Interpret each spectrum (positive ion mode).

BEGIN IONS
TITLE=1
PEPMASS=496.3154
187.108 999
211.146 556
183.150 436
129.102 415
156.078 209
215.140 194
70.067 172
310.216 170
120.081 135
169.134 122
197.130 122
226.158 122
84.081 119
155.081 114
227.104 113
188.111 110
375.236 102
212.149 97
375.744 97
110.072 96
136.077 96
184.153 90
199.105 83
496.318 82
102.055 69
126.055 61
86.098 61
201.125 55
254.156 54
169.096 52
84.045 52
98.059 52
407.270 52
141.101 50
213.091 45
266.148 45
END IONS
Fragments with one fitting formula: 102.055 C4H8NO2+, 84.081 C5H10N+, 84.045 C4H6NO+, 70.067 C4H8N+. Commonly read as 70.067 (proline immonium), though other structures fit. Elutes at 3.5 min.

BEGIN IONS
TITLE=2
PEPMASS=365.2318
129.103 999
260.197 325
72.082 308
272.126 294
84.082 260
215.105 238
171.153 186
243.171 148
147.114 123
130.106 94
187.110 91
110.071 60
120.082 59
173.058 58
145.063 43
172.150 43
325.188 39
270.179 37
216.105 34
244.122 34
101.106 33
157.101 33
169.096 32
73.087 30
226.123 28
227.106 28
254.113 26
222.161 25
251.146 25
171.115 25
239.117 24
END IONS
Fragments with one fitting formula: 84.082 C5H10N+, 72.082 C4H10N+. Commonly read as 84.082 (lysine or pipecolate immonium), though other structures fit. Elutes at 3.5 min.

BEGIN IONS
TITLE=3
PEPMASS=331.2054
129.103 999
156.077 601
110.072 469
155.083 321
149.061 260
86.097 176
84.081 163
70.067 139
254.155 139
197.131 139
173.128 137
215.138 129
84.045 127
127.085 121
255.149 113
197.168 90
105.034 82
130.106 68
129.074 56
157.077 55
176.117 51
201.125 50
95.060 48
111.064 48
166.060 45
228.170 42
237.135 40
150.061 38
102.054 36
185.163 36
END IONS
Fragments with one fitting formula: 86.097 C5H12N+, 84.081 C5H10N+, 84.045 C4H6NO+. Commonly read as 86.097 (leucine or isoleucine immonium), 84.081 (lysine or pipecolate immonium), though other structures fit. Elutes at 3.5 min.

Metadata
Source given for the study: food metagenome
MS platform: maXis
Study design: A diverse collection of food and beverage samples (fruit, vegetables, meat, fish, dairy, tea, coffee) was profiled by LC-MS for the Global FoodOmics project. The data support a Qemistree molecular-family analysis of food chemistry rather than a controlled comparison.
Sample metadata: material: Chuck_roast_raw
Data set: Qemistree Food data set with inputs
Keywords: food, metabolome, Global FoodOmics
MassIVE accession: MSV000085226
